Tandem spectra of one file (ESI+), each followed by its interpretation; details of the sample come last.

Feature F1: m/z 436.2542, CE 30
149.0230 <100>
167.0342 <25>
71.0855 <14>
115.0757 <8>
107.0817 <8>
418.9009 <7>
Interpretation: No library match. No formula scored well. Fragments with one fitting formula: 107.0817 C3H11N2O2+, 71.0855 C5H11+. The spectrum may be mixed. Observed at 17.4 min.

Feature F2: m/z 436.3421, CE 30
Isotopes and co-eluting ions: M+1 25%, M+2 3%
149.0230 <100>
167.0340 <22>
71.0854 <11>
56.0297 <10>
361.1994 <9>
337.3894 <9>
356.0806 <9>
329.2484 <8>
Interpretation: Ion C26H46NO4+, likely [M+NH4]+ of C26H42O4; structure open. Likely class: Benzene and substituted derivatives. Confidence 0.91. Observed at 17.4 min.
Peaks: 71.0854 C5H11+; 149.0230 C8H5O3+; 167.0340 C8H7O4+
Structure candidates for C26H42O4 [M+NH4]+, most likely first: Dinonyl phthalate, CCCCCCCCCOC(=O)c1ccccc1C(=O)OCCCCCCCCC (11%); Octyl decyl phthalate, CCCCCCCCCCOC(=O)c1ccccc1C(=O)OCCCCCCCC (5%); 1-O-heptyl 2-O-undecyl benzene-1,2-dicarboxylate, CCCCCCCCCCCOC(=O)c1ccccc1C(=O)OCCCCCCC (4%); bis(2-ethylheptyl) benzene-1,2-dicarboxylate, CCCCCC(CC)COC(=O)c1ccccc1C(=O)OCC(CC)CCCCC (3%); something else (77%)

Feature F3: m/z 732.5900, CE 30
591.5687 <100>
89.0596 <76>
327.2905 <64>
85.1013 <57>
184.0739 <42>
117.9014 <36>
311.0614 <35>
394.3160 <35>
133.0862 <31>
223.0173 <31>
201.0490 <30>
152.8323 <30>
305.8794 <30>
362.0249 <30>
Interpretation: Tentative composition C41H83NO7P+. Confidence 0.75. The spectrum may be mixed. Observed at 17.4 min.
Peaks: 85.1013 C6H13+; 184.0739 C5H15NO4P+; 327.2905 C23H37N+•; 591.5687 C39H75O3+

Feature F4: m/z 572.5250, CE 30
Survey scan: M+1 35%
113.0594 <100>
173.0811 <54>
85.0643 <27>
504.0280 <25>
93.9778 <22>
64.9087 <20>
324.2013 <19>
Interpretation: Tentative composition C34H70NO5+. Confidence 0.62. Observed at 17.4 min.
Peaks: 85.0643 C5H9O+; 113.0594 C6H9O2+; 173.0811 C8H13O4+

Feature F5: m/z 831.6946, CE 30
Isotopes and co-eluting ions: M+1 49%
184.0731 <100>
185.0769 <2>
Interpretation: Ion C47H96N2O7P+, likely [M+H]+ of C47H95N2O7P; structure open. Confidence 0.85. Observed at 17.3 min.
Peaks: 184.0731 C5H15NO4P+

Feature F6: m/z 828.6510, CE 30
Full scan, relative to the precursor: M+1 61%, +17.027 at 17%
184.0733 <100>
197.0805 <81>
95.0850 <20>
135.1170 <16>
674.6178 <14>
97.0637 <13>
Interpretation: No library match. No formula scored well. Fragments with one fitting formula: 135.1170 C10H15+, 95.0850 C7H11+. Observed at 17.3 min.

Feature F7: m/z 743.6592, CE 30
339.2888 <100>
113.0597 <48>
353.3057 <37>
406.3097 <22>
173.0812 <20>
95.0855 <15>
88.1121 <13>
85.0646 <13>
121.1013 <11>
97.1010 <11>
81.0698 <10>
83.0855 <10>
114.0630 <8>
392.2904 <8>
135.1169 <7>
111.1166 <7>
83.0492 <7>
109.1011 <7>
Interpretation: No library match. No formula scored well. Fragments with one fitting formula: 135.1169 C10H15+, 121.1013 C9H13+, 113.0597 C6H9O2+, 111.1166 C8H15+, 109.1011 C8H13+, 97.1010 C7H13+, 95.0855 C7H11+, 88.1121 C5H14N+, 85.0646 C5H9O+, 83.0855 C6H11+, 83.0492 C5H7O+, 81.0698 C6H9+. The spectrum may be mixed. Observed at 17.3 min.

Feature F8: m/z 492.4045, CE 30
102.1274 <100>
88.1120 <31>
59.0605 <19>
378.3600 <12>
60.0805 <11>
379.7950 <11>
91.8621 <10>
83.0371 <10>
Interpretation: Tentative composition C30H54NO4+. Confidence 0.65. The spectrum may be mixed. Observed at 17.3 min.
Peaks: 60.0805 C3H10N+; 88.1120 C5H14N+; 102.1274 C6H16N+

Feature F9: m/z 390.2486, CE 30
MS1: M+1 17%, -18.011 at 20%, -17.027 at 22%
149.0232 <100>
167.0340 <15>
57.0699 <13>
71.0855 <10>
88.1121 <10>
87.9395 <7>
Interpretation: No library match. No formula scored well. Fragments with one fitting formula: 88.1121 C5H14N+, 71.0855 C5H11+, 57.0699 C4H9+. Observed at 17.3 min.

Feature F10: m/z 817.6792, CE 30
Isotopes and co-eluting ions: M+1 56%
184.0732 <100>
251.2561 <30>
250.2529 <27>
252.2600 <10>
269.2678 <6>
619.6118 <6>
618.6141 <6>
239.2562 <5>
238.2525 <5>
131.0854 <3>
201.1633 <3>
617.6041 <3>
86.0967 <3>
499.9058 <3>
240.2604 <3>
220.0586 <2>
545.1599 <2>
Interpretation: Ion C46H94N2O7P+, likely [M+NH4]+ of C46H90NO7P; structure open. This scan alone may not settle the call. Confidence 0.70. Observed at 17.3 min.
Peaks: 184.0732 C5H15NO4P+; 238.2525 C16H32N+; 250.2529 C17H32N+; 619.6118 C40H79N2O2+

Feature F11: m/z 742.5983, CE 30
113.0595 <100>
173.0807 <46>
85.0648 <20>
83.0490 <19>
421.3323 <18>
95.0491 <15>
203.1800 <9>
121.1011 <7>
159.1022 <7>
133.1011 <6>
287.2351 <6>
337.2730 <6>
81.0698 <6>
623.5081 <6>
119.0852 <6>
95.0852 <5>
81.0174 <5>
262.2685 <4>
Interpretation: Tentative composition C46H80NO6+. The spectrum may be mixed. Observed at 17.3 min.
Peaks: 81.0174 CH5O4+; 81.0698 C6H9+; 83.0490 C5H7O+; 85.0648 C5H9O+; 95.0491 C6H7O+; 95.0852 C7H11+; 113.0595 C6H9O2+; 119.0852 C9H11+; 121.1011 C9H13+; 133.1011 C10H13+; 159.1022 C8H15O3+; 173.0807 C8H13O4+; 203.1800 C15H23+; 337.2730 C21H37O3+; 421.3323 C29H43NO+•

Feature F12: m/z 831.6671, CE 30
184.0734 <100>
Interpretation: [M+H]+ of PC 39:1, C47H92NO8P. The selected precursor is its M+1 isotope peak. Confidence 0.92. The spectrum may be mixed. Observed at 17.4 min.

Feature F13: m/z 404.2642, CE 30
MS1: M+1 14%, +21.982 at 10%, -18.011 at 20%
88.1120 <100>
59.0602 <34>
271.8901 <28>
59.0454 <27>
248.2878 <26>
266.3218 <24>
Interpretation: Tentative composition C20H38NO7+. Another ion of the same compound would help confirm this. Much of the strong signal is not assigned to this ion. Observed at 17.4 min.

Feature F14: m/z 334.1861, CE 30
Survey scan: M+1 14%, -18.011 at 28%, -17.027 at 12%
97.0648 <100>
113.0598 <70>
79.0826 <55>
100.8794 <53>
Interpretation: Tentative composition C15H28NO7+. This scan alone may not settle the call. Confidence 0.88. Observed at 17.3 min.
Peaks: 97.0648 C6H9O+; 113.0598 C6H9O2+

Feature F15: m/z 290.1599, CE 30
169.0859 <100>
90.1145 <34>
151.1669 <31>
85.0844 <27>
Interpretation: The ion is C13H24NO6+. This scan alone may not settle the call. Confidence 0.92. The spectrum may be mixed. Observed at 17.3 min.
Peaks: 169.0859 C9H13O3+
Structure candidates for C13H23NO6 [M+H]+, most likely first: diethyl 2-[(2S)-4-methyl-1-nitropentan-2-yl]propanedioate, CCOC(=O)C(C(=O)OCC)C(CC(C)C)C[N+](=O)[O-] (22%); something else (78%)

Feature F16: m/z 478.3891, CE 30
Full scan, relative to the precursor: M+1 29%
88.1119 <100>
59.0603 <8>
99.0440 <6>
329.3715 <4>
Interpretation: Tentative composition C29H52NO4+. Confidence 0.76. Observed at 17.3 min.
Peaks: 88.1119 C5H14N+; 99.0440 C5H7O2+

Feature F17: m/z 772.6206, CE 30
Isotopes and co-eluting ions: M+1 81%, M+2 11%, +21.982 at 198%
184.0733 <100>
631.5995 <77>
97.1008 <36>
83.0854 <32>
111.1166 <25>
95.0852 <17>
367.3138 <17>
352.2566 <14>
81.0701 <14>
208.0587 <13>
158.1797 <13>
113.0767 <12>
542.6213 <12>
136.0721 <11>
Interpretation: Tentative composition C44H87NO7P+. Likely class: Glycerophospholipids. Confidence 0.89. Observed at 17.3 min.
Peaks: 81.0701 C6H9+; 83.0854 C6H11+; 95.0852 C7H11+; 97.1008 C7H13+; 111.1166 C8H15+; 184.0733 C5H15NO4P+; 631.5995 C42H79O3+

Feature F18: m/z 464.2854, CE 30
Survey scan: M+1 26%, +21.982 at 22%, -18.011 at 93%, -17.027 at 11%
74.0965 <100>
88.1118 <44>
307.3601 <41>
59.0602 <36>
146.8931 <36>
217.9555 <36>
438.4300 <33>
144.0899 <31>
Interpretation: Tentative composition C22H42NO9+. Another ion of the same compound would help confirm this. Observed at 17.4 min.

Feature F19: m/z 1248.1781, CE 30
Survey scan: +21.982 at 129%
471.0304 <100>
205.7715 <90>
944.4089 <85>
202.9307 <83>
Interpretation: The ion is C78H155N2O8+. Another ion of the same compound would help confirm this. Much of the strong signal is not assigned to this ion. Observed at 17.3 min.

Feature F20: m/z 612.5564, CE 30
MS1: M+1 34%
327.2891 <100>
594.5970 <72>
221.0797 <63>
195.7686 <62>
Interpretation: Tentative composition C37H74NO5+. Observed at 17.3 min.

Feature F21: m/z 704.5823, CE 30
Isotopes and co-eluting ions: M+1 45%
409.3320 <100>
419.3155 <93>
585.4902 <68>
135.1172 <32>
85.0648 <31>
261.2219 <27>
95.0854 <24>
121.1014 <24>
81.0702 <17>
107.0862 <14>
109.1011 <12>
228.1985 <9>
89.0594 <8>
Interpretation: The ion is C43H78NO6+. Likely class: Glycerolipids. Confidence 0.97. Observed at 17.3 min.
Peaks: 81.0702 C6H9+; 85.0648 C5H9O+; 95.0854 C7H11+; 107.0862 C8H11+; 109.1011 C8H13+; 121.1014 C9H13+; 135.1172 C10H15+; 419.3155 C26H43O4+; 585.4902 C41H63NO+•

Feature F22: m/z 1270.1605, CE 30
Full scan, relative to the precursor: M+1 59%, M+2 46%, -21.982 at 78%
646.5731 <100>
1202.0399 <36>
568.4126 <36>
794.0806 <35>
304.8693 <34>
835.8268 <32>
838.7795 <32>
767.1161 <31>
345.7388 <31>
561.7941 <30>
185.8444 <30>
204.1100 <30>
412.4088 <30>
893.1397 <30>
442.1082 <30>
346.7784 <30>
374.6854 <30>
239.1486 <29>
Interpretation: Tentative composition C78H154N2NaO8+. Another ion of the same compound would help confirm this. Much of the strong signal is not assigned to this ion. Observed at 17.3 min.

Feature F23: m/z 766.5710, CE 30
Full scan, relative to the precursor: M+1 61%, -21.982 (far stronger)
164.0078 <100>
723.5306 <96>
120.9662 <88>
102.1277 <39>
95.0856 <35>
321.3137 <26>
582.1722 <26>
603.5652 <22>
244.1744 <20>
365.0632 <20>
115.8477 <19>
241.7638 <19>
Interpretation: Ion C42H82NNaO7P+, likely [M+Na]+ of C42H82NO7P; structure open. Likely class: Glycerophospholipids. Confidence 0.85. Observed at 17.3 min.
Peaks: 95.0856 C7H11+; 102.1277 C6H16N+; 164.0078 C2H8NNaO4P+; 321.3137 C22H41O+; 723.5306 C40H77NaO7P+

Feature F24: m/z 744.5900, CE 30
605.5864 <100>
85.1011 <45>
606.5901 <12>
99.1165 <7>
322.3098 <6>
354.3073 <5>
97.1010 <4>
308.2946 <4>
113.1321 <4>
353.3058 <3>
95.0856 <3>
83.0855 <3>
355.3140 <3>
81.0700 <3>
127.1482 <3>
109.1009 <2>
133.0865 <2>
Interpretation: Tentative composition C42H83NO7P+. Likely class: Glycerophospholipids. Confidence 0.67. The spectrum may be mixed. Observed at 17.3 min.
Peaks: 85.1011 C6H13+; 97.1010 C7H13+; 99.1165 C7H15+; 113.1321 C8H17+; 308.2946 C20H38NO+; 322.3098 C21H40NO+; 605.5864 C40H77O3+

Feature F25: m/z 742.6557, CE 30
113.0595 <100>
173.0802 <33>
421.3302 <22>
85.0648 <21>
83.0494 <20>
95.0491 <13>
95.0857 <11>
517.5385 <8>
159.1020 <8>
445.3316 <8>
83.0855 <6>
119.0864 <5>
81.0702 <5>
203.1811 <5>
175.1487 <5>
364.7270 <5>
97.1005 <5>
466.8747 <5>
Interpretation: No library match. Tentative formulas, best first: C44H88NO7+ (score 0.88, explains 57%). If right, neutral C44H87NO7, [M+H]+. Assuming C44H88NO7+: peaks explained: 175.1487 C13H19+, 173.0802 C8H13O4+, 159.1020 C8H15O3+, 113.0595 C6H9O2+, 97.1005 C7H13+, 95.0857 C7H11+, 95.0491 C6H7O+, 85.0648 C5H9O+, 83.0855 C6H11+, 83.0494 C5H7O+, 81.0702 C6H9+. The spectrum may be mixed. Observed at 17.3 min.

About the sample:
Species: Caenorhabditis elegans
MS platform: Thermo Orbitrap ID-X Tribrid
Run details: material: whole worms (day 1 adults); genotype: wild type; medium: NGM plates with OP50, 51 mM NaCl; time: day 1 adult; method: positive mode lipidomics, C18; chromatography: Reversed phase; Thermo Accucore Vanquish C18+ UHPLC (100 x 2.1mm, 1.5um)
Title: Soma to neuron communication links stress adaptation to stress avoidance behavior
